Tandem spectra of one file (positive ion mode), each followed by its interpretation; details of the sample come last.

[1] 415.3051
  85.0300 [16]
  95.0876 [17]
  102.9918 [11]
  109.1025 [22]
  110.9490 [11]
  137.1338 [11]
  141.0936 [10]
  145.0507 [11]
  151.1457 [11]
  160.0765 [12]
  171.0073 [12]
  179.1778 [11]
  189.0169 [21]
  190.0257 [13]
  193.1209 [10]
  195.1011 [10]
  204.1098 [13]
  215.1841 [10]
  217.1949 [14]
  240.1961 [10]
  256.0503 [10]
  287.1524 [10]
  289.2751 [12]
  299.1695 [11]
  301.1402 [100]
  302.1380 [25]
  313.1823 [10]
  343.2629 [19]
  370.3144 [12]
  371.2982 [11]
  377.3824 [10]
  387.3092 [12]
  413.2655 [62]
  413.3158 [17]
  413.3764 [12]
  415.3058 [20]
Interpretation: Losses from the precursor: CO to 387.3092. By mass alone: 137.1338 C10H17+, 109.1025 C8H13+, 85.0300 C4H5O2+. It comes off at 569 s.

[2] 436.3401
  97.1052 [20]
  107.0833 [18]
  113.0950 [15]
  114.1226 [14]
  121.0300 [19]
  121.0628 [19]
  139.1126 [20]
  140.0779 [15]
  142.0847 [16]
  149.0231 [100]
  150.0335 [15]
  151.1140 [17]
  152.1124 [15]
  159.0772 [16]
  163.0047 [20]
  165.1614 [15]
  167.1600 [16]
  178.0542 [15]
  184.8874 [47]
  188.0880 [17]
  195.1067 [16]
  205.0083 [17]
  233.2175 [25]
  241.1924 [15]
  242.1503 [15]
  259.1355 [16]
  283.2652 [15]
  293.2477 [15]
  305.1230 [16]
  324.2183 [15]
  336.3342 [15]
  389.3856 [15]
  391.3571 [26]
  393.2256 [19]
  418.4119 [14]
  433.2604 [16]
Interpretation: Best ion formula, uncertain: C26H46NO4+. A better scan would help confirm this. Some main peaks are unassigned, so the spectrum may be mixed. It comes off at 572 s.

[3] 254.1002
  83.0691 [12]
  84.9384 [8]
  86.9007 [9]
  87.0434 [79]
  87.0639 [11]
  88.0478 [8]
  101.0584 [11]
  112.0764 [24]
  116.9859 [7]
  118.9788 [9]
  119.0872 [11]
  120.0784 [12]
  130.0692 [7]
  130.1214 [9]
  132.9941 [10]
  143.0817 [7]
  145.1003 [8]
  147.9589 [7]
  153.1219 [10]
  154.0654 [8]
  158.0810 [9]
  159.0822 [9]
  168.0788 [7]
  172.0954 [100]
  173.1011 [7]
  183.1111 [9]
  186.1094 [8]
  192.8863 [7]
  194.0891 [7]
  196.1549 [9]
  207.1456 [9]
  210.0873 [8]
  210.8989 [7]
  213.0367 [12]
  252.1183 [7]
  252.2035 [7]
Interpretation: By mass alone: 87.0434 C4H7O2+. Tentative formulas, best first: C12H16NO5+ (59% of fragment height). It comes off at 571 s.

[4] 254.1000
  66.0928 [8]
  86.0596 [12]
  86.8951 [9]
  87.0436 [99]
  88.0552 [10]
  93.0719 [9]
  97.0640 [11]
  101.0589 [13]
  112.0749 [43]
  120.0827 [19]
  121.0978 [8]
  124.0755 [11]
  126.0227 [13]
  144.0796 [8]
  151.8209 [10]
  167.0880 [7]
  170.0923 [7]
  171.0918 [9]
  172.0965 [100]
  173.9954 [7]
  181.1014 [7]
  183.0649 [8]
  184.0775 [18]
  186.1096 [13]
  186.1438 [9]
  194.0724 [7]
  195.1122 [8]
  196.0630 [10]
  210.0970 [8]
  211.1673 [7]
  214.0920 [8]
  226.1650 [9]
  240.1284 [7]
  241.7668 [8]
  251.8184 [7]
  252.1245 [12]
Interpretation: Best ion formula, uncertain: C10H17NNaO5+. A better scan would help confirm this. Estimated probability 0.71. It comes off at 603 s.
Candidates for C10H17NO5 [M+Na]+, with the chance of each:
  2-[acetyl(2-acetyloxyethyl)amino]ethyl acetate, CC(=O)OCCN(CCOC(C)=O)C(C)=O 32%
  none of these 68%

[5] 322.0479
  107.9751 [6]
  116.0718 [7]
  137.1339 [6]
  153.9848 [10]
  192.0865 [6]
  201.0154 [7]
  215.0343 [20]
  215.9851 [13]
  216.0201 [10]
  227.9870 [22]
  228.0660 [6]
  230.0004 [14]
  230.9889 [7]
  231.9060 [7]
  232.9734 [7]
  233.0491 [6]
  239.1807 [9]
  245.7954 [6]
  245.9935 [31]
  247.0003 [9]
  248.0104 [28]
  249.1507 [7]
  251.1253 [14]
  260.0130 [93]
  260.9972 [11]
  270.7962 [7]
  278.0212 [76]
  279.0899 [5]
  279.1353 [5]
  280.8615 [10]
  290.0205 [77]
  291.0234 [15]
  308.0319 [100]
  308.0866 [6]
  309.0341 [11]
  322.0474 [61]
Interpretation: Losses from the precursor: CH4O to 290.0205. By mass alone: 116.0718 C5H10NO2+. It comes off at 608 s.

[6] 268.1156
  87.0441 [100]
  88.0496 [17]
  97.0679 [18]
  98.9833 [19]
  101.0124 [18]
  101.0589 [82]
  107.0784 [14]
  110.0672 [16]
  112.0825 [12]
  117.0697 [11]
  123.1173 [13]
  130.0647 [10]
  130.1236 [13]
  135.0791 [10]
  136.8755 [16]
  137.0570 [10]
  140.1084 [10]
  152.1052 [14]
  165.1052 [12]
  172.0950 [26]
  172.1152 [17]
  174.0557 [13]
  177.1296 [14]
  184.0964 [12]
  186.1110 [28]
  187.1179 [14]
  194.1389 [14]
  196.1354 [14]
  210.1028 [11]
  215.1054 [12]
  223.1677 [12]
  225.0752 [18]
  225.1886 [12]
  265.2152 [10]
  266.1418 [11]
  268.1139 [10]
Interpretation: By mass alone: 87.0441 C4H7O2+. Tentative formulas, best first: C13H18NO5+ (61% of fragment height). It comes off at 600 s.

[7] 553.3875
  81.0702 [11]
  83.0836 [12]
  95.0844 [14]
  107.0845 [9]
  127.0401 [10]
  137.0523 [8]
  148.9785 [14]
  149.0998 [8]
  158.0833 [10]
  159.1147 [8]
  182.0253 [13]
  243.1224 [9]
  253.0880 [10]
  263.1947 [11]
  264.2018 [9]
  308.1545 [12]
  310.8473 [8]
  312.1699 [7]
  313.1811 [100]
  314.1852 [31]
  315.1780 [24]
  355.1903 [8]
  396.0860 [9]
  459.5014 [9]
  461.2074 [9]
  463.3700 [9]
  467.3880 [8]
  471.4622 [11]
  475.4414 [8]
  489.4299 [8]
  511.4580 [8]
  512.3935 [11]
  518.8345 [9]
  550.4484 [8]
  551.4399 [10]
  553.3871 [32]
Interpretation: [M+Na]+ of C33H54O5; a weak lead is vitamin e succinate, Cc1c(C)c2c(c(C)c1OC(=O)CCC(=O)O)CCC(C)(CCCC(C)CCCC(C)CCCC(C)C)O2 or something close to it. It comes off at 625 s.

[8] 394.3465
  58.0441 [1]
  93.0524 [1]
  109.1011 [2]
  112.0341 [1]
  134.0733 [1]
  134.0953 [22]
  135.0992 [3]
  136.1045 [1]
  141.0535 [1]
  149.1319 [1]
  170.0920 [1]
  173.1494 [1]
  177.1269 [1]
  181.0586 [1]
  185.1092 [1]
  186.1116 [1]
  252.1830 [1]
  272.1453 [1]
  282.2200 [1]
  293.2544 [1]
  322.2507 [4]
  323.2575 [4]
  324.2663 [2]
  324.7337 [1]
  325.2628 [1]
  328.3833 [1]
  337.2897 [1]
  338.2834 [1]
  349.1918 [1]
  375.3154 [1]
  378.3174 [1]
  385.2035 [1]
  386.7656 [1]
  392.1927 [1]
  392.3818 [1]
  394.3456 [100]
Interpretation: [M+H]+ of C28H43N; best candidate, uncertain: DODPA, CC(C)(C)CC(C)(C)c1ccc(Nc2ccc(C(C)(C)CC(C)(C)C)cc2)cc1. Estimated probability 0.66. It comes off at 597 s.
Candidates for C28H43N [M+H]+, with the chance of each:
  DODPA, CC(C)(C)CC(C)(C)c1ccc(Nc2ccc(C(C)(C)CC(C)(C)C)cc2)cc1 66%
  CCCCCC(C)(C)c1ccc(Nc2ccc(C(C)(C)CCCCC)cc2)cc1 12%
  CCC(C)(C)C(C)(C)c1ccc(Nc2ccc(C(C)(C)C(C)(C)CC)cc2)cc1 4%
  none of these 18%

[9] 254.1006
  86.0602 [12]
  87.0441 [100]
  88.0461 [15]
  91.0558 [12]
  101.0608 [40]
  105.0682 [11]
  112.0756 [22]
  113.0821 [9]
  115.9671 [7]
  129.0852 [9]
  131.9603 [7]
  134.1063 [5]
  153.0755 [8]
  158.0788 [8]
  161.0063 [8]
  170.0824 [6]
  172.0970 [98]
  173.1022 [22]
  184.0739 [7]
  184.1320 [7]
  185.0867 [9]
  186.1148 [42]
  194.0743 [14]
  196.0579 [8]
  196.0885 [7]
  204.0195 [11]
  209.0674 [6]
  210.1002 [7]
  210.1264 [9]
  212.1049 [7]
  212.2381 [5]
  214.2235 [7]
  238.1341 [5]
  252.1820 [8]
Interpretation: Best ion formula, uncertain: C10H17NNaO5+. Estimated probability 0.81. It comes off at 667 s.

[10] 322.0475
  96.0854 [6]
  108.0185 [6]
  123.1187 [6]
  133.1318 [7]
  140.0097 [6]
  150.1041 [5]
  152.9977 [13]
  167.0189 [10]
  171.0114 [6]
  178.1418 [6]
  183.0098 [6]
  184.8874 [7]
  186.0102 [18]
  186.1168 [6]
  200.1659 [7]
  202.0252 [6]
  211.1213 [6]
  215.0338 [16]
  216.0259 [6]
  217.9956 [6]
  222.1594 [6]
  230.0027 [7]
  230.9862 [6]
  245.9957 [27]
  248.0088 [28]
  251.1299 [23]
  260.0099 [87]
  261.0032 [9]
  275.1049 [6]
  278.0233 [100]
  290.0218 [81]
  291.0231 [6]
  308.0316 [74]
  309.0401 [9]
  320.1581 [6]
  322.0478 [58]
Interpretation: Losses from the precursor: CH4O to 290.0218. Tentative formulas, best first: C15H13ClNO5+ (77% of fragment height). It comes off at 576 s.

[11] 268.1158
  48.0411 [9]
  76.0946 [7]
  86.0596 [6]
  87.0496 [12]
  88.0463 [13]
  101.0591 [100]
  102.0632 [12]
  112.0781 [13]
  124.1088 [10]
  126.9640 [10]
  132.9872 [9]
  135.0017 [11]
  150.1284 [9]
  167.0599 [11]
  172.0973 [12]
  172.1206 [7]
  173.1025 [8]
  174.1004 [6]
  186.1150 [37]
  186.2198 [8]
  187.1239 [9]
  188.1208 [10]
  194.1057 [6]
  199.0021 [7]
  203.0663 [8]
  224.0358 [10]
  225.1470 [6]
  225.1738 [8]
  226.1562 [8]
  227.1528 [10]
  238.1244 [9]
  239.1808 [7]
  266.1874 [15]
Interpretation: By mass alone: 150.1284 C10H16N+, 86.0596 C4H8NO+. It comes off at 696 s.

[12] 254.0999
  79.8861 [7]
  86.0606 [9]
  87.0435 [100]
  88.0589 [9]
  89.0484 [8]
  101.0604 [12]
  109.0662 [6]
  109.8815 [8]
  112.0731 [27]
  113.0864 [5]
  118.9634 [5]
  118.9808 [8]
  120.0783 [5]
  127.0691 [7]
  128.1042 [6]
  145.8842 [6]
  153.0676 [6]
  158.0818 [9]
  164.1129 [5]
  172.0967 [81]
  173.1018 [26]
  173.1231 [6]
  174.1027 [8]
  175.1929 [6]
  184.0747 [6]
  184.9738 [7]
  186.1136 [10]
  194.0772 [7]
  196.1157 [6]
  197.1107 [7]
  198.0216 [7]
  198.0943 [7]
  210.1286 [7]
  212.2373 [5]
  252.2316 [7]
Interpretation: Best ion formula, uncertain: C10H17NNaO5+. Estimated probability 0.57. It comes off at 699 s.
Candidates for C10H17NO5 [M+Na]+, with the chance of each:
  2-[acetyl(2-acetyloxyethyl)amino]ethyl acetate, CC(=O)OCCN(CCOC(C)=O)C(C)=O 38%
  none of these 62%

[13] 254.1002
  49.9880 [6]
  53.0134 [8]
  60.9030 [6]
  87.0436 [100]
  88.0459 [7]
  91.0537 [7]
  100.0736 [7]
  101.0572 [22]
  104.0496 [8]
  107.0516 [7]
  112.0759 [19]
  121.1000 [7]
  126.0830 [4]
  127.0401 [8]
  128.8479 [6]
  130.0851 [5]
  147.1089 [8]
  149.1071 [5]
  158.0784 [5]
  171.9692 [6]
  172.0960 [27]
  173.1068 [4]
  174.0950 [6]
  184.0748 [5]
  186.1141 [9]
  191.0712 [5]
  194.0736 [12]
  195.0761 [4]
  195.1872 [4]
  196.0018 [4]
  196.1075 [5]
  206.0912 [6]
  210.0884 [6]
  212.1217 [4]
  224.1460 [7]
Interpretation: [M+Na]+ of C10H17NO5; best candidate, uncertain: 2-[acetyl(2-acetyloxyethyl)amino]ethyl acetate, CC(=O)OCCN(CCOC(C)=O)C(C)=O. A better scan would help confirm this. Estimated probability 0.59. It comes off at 637 s.
Candidates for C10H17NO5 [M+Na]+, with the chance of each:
  2-[acetyl(2-acetyloxyethyl)amino]ethyl acetate, CC(=O)OCCN(CCOC(C)=O)C(C)=O 59%
  none of these 41%

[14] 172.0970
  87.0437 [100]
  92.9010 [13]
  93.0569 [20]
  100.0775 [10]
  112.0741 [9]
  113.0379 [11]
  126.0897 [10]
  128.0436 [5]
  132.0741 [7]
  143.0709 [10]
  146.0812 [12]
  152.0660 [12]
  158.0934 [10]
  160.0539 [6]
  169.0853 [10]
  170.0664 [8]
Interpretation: Likely formula C8H13NO3 ([M+H]+, ion C8H14NO3+). Estimated probability 0.86. It comes off at 616 s.

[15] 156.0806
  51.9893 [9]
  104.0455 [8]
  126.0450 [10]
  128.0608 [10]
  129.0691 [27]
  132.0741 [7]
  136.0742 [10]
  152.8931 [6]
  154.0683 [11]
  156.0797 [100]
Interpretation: Losses from the precursor: HCN to 129.0691. Best ion formula, uncertain: C11H10N+. It comes off at 579 s.

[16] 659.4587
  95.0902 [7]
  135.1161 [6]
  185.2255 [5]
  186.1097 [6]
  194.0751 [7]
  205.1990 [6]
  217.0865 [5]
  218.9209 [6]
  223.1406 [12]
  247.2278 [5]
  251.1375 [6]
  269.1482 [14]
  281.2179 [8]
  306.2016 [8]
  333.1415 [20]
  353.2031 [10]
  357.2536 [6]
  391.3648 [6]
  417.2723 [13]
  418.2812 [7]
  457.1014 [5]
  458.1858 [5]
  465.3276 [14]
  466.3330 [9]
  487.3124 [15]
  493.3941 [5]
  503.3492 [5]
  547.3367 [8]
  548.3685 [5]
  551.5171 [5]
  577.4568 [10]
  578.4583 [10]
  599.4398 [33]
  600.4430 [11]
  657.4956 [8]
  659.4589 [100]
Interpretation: Losses from the precursor: C2H4O2 to 599.4398. Likely formula C36H64N2O7 ([M+Na]+, ion C36H64N2NaO7+). A better scan would help confirm this. Estimated probability 0.82. It comes off at 568 s.

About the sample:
Source given for the study: environmental samples
MS platform: maXis
Preparation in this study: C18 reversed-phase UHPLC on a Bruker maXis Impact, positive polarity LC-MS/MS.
Material: bacterial isolate
Setting: cave
Data set: Cave Bacteria Metabolic Profiling
